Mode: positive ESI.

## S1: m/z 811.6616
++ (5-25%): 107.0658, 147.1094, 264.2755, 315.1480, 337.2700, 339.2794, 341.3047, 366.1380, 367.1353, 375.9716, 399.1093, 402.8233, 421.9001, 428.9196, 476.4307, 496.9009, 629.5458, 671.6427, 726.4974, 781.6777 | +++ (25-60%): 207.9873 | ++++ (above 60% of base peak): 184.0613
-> Ion formula probably C47H92N2O6P+. A better scan would help confirm this. Retention 8.3 min.

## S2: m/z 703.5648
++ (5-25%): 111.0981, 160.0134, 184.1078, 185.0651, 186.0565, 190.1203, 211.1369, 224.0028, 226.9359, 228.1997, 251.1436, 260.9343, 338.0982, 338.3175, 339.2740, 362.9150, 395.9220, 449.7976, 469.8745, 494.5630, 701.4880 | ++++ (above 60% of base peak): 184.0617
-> Ion formula probably C40H80O7P+. This ion alone may not settle the call. Much of the strong signal is not assigned to this ion. Retention 8.7 min.

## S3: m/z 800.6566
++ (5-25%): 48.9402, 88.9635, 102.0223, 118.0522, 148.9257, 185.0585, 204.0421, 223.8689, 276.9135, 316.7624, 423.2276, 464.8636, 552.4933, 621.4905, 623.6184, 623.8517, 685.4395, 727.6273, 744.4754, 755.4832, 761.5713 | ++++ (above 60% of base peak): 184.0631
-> Ion formula probably C46H91NO7P+. A better scan would help confirm this. Retention 8.8 min.

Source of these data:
Mass spectrometer: maXis
This injection: method: C18 reversed-phase, positive ESI, maXis qTOF; run type: blank
Project: Cross Sectional CF Sputum Samples
